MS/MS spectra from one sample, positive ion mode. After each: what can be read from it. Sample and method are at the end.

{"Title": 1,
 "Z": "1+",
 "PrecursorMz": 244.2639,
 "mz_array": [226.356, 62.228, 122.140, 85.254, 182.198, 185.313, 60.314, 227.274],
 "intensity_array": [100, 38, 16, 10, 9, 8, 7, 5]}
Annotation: Ion formula probably C15H34NO+. Some main peaks are unassigned, so the spectrum may be mixed. RT = 6.4 min

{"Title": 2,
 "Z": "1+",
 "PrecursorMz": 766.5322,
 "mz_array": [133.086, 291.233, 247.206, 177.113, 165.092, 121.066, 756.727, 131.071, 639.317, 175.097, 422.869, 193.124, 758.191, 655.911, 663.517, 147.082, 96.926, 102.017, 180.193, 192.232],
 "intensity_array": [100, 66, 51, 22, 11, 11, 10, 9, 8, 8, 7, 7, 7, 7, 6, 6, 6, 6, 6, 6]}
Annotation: [M+NH4]+ of C39H72O13; a weak lead is CCCCCCCCCc1ccc(OCCOCCOCCOCCOCCOCCOCCOCCOCCOCCOCCOCCO)cc1 or something close to it. Class: Phenol ethers. (p = 0.52). RT = 6.4 min.
Peak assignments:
- m/z 121.066 C8H9O+
- m/z 131.071 C6H11O3+
- m/z 133.086 C6H13O3+
- m/z 165.092 C10H13O2+
- m/z 175.097 C8H15O4+
- m/z 247.206 C17H27O+
- m/z 291.233 C19H31O2+
Chance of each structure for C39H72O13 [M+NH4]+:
- CCCCCCCCCc1ccc(OCCOCCOCCOCCOCCOCCOCCOCCOCCOCCOCCOCCO)cc1, p=0.36
- CCC(C)CCC(CC)c1ccc(OCCOCCOCCOCCOCCOCCOCCOCCOCCOCCOCCOCCO)cc1, p=0.04
- CCCCCCC(C)(C)c1ccc(OCCOCCOCCOCCOCCOCCOCCOCCOCCOCCOCCOCCO)cc1, p=0.03
- not listed, p=0.57

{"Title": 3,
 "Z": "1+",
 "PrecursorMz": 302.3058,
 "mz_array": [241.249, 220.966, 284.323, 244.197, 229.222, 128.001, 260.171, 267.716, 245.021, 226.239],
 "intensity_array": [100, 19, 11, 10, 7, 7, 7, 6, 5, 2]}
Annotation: The ion is C18H40NO2+. Some main peaks are unassigned, so the spectrum may be mixed. RT = 6.4 min

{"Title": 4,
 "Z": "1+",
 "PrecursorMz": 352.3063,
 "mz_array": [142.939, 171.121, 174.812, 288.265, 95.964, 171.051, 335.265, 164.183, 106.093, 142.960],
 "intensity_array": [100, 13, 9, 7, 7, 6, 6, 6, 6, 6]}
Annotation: Ion formula probably C18H42NO5+. This ion alone may not settle the call. Some main peaks are unassigned, so the spectrum may be mixed. RT = 6.5 min

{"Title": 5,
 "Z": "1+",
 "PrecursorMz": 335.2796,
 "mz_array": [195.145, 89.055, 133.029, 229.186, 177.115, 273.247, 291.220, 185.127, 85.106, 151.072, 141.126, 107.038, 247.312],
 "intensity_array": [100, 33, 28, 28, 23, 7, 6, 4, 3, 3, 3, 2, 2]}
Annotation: The ion is C18H39O5+. A better scan would help confirm this. Some main peaks are unassigned, so the spectrum may be mixed. RT = 6.5 min

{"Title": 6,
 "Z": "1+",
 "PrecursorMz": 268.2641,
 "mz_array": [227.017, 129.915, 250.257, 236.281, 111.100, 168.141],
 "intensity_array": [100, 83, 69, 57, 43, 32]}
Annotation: Ion formula probably C17H34NO+. A better scan would help confirm this. Some main peaks are unassigned, so the spectrum may be mixed. RT = 6.5 min

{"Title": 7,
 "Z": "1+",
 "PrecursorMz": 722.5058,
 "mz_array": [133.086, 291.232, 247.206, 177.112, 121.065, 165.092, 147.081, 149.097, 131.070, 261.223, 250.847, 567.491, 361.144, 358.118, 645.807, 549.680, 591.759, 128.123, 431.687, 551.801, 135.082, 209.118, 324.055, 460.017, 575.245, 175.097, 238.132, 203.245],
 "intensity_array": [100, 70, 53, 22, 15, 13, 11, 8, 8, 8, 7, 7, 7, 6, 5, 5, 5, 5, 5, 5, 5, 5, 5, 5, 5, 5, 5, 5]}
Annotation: [M+NH4]+ of C37H68O12; a weak lead is CCCCCCCCCc1ccc(OCCOCCOCCOCCOCCOCCOCCOCCOCCOCCOCCO)cc1 or something close to it. Class: Phenol ethers. (p = 0.52). RT = 6.7 min.
Peak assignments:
- m/z 121.065 C8H9O+
- m/z 131.070 C6H11O3+
- m/z 133.086 C6H13O3+
- m/z 135.082 C9H11O+
- m/z 147.081 C10H11O+
- m/z 149.097 C10H13O+
- m/z 165.092 C10H13O2+
- m/z 175.097 C8H15O4+
- m/z 177.112 C8H17O4+
- m/z 209.118 C12H17O3+
- m/z 247.206 C17H27O+
- m/z 261.223 C18H29O+
- m/z 291.232 C19H31O2+
Chance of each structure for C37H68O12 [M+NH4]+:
- CCCCCCCCCc1ccc(OCCOCCOCCOCCOCCOCCOCCOCCOCCOCCOCCO)cc1, p=0.39
- CCCCCCC(C)(C)c1ccc(OCCOCCOCCOCCOCCOCCOCCOCCOCCOCCOCCO)cc1, p=0.05
- CCC(C)CCC(CC)c1ccc(OCCOCCOCCOCCOCCOCCOCCOCCOCCOCCOCCO)cc1, p=0.05
- CCCCCC(C)(CC)c1ccc(OCCOCCOCCOCCOCCOCCOCCOCCOCCOCCOCCO)cc1, p=0.04
- not listed, p=0.47

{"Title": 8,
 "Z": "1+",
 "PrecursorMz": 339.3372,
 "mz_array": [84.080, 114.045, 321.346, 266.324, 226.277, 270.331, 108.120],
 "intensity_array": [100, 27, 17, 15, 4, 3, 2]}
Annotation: Ion formula probably C21H43N2O+. A better scan would help confirm this. (p = 0.89). RT = 6.7 min.
Peak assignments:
- m/z 84.080 C5H10N+

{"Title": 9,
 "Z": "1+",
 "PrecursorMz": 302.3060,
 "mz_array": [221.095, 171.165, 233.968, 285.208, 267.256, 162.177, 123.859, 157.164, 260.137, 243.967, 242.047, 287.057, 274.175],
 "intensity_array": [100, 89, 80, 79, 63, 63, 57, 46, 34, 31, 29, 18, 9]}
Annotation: Ion formula probably C18H40NO2+. Some main peaks are unassigned, so the spectrum may be mixed. RT = 6.8 min

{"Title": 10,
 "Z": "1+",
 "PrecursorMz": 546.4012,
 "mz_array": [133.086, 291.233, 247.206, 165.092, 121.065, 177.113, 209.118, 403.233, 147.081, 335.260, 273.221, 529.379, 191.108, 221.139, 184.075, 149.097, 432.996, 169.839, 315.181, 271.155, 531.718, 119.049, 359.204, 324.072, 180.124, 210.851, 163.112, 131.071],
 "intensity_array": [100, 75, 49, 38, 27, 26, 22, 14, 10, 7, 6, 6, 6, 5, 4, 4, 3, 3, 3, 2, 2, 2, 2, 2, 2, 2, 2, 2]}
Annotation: [M+NH4]+ of C29H52O8; a weak lead is CCCCCCCCCc1ccc(OCCOCCOCCOCCOCCOCCOCCO)cc1 or something close to it. (p = 0.51). RT = 6.8 min.
Peak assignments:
- m/z 121.065 C8H9O+
- m/z 147.081 C10H11O+
- m/z 165.092 C10H13O2+
- m/z 191.108 C12H15O2+
- m/z 209.118 C12H17O3+
- m/z 247.206 C17H27O+
- m/z 273.221 C19H29O+
- m/z 291.233 C19H31O2+
- m/z 403.233 C20H35O8+
Chance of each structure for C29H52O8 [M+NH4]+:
- CCCCCCCCCc1ccc(OCCOCCOCCOCCOCCOCCOCCO)cc1, p=0.21
- CCCCCCC(C)(C)c1ccc(OCCOCCOCCOCCOCCOCCOCCO)cc1, p=0.17
- not listed, p=0.62

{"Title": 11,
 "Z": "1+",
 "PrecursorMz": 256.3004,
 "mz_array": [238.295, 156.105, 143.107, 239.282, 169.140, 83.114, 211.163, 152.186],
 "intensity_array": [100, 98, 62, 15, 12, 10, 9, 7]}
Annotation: Ion formula probably C17H38N+. Some main peaks are unassigned, so the spectrum may be mixed. RT = 6.9 min

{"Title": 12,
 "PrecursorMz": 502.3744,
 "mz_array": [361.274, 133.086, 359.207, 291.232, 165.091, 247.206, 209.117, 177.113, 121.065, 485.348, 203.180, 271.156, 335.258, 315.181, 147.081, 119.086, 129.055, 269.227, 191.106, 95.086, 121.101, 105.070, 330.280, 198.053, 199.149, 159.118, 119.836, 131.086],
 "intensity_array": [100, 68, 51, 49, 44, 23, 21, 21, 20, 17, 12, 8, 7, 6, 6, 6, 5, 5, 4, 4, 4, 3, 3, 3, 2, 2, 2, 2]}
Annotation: The ion is C27H52NO7+. (p = 0.95). RT = 6.9 min.
Peak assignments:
- m/z 95.086 C7H11+
- m/z 119.086 C9H11+
- m/z 121.065 C8H9O+
- m/z 121.101 C9H13+
- m/z 129.055 C6H9O3+
- m/z 147.081 C10H11O+
- m/z 165.091 C10H13O2+
- m/z 191.106 C12H15O2+
- m/z 203.180 C15H23+
- m/z 209.117 C12H17O3+
- m/z 247.206 C17H27O+
- m/z 269.227 C20H29+
- m/z 315.181 C16H27O6+
- m/z 359.207 C18H31O7+
- m/z 485.348 C27H49O7+ (NH3 lost)

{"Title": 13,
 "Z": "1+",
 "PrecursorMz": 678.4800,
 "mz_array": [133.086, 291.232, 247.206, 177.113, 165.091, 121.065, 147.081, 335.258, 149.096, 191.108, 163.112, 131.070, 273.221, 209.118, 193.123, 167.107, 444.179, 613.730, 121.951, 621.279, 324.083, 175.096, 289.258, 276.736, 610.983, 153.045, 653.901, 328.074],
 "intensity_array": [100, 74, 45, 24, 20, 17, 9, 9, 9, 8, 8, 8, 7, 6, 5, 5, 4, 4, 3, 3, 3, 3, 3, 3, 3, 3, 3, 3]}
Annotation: [M+NH4]+ of C35H64O11; a weak lead is CCCCCCCCCc1ccc(OCCOCCOCCOCCOCCOCCOCCOCCOCCOCCO)cc1 or something close to it. Class: Phenol ethers. (p = 0.52). RT = 6.9 min.
Peak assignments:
- m/z 121.065 C8H9O+
- m/z 131.070 C6H11O3+
- m/z 133.086 C6H13O3+
- m/z 147.081 C10H11O+
- m/z 149.096 C10H13O+
- m/z 163.112 C11H15O+
- m/z 165.091 C10H13O2+
- m/z 167.107 C10H15O2+
- m/z 177.113 C8H17O4+
- m/z 191.108 C12H15O2+
- m/z 193.123 C12H17O2+
- m/z 209.118 C12H17O3+
- m/z 247.206 C17H27O+
- m/z 273.221 C19H29O+
- m/z 291.232 C19H31O2+
- m/z 335.258 C21H35O3+
Chance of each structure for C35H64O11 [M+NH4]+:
- CCCCCCCCCc1ccc(OCCOCCOCCOCCOCCOCCOCCOCCOCCOCCO)cc1, p=0.34
- CC(C)CC(C)CC(C)c1ccc(OCCOCCOCCOCCOCCOCCOCCOCCOCCOCCO)cc1, p=0.06
- CCC(C)CCC(CC)c1ccc(OCCOCCOCCOCCOCCOCCOCCOCCOCCOCCO)cc1, p=0.06
- CCCCCCC(C)(C)c1ccc(OCCOCCOCCOCCOCCOCCOCCOCCOCCOCCO)cc1, p=0.04
- CC(C)CCCCCCc1ccc(OCCOCCOCCOCCOCCOCCOCCOCCOCCOCCO)cc1, p=0.03
- not listed, p=0.47

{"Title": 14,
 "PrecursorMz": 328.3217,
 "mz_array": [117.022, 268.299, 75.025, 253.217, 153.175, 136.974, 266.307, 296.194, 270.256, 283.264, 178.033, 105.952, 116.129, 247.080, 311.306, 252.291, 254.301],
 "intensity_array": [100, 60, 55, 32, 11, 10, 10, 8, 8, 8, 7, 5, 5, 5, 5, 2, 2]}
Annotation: Ion formula probably C20H42NO2+. RT = 6.9 min

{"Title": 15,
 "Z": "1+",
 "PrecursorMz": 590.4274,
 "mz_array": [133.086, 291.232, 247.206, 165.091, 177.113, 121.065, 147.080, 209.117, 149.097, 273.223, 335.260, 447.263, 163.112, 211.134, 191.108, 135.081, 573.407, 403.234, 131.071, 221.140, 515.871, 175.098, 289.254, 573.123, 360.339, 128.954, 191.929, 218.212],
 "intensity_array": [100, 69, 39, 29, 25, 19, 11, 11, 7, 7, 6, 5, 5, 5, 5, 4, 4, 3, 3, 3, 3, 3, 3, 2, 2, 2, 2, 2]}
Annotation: [M+NH4]+ of C31H56O9; a weak lead is CCCCCCCCCc1ccc(OCCOCCOCCOCCOCCOCCOCCOCCO)cc1 or something close to it. (p = 0.52). RT = 6.9 min.
Peak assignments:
- m/z 121.065 C8H9O+
- m/z 135.081 C9H11O+
- m/z 147.080 C10H11O+
- m/z 149.097 C10H13O+
- m/z 163.112 C11H15O+
- m/z 165.091 C10H13O2+
- m/z 191.108 C12H15O2+
- m/z 209.117 C12H17O3+
- m/z 211.134 C12H19O3+
- m/z 247.206 C17H27O+
- m/z 291.232 C19H31O2+
Chance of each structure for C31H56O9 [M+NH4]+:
- CCCCCCCCCc1ccc(OCCOCCOCCOCCOCCOCCOCCOCCO)cc1, p=0.32
- CCCCCCC(C)(C)c1ccc(OCCOCCOCCOCCOCCOCCOCCOCCO)cc1, p=0.06
- CCC(C)CCC(CC)c1ccc(OCCOCCOCCOCCOCCOCCOCCOCCO)cc1, p=0.04
- CCCCC(CCCC)c1ccc(OCCOCCOCCOCCOCCOCCOCCOCCO)cc1, p=0.04
- CCCCCC(C)(CC)c1ccc(OCCOCCOCCOCCOCCOCCOCCOCCO)cc1, p=0.03
- not listed, p=0.51

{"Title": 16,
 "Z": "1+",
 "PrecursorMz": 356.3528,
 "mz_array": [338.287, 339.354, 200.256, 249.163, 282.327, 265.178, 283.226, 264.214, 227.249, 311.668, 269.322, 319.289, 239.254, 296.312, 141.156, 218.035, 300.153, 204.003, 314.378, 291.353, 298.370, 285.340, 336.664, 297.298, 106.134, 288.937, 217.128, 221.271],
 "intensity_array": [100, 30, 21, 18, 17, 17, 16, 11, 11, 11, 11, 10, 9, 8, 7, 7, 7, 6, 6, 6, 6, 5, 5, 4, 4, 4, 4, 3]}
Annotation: Ion formula probably C22H46NO2+. Some main peaks are unassigned, so the spectrum may be mixed. RT = 7.0 min

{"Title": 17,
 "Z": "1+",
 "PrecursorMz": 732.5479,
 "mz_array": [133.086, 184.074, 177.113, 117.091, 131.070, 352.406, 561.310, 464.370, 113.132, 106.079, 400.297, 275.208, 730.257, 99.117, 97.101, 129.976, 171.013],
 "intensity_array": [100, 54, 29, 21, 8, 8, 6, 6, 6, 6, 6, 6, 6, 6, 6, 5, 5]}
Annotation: Low-mass fragments fit 133.086 C6H13O3+, 131.070 C6H11O3+, 117.091 C6H13O2+, 113.132 C8H17+, 99.117 C7H15+, 97.101 C7H13+. RT = 7.0 min

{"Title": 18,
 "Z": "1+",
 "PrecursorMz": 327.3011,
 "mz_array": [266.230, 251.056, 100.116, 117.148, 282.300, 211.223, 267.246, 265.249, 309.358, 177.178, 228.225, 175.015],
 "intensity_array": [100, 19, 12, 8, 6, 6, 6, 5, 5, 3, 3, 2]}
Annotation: Ion formula probably C19H39N2O2+. Some main peaks are unassigned, so the spectrum may be mixed. RT = 7.1 min

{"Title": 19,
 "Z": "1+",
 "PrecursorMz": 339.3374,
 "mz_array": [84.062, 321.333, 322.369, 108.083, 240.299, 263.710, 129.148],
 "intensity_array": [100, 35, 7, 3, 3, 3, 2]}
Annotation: Ion formula probably C21H43N2O+. A better scan would help confirm this. Some main peaks are unassigned, so the spectrum may be mixed. RT = 7.1 min

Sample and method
Species: Homo sapiens
Mass spectrometer: LTQ Orbitrap Velos
Preparation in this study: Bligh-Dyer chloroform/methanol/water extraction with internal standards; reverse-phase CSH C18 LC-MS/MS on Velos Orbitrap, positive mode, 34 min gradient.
Time: 48 h
Strain: HEK293T
Material: cells
Data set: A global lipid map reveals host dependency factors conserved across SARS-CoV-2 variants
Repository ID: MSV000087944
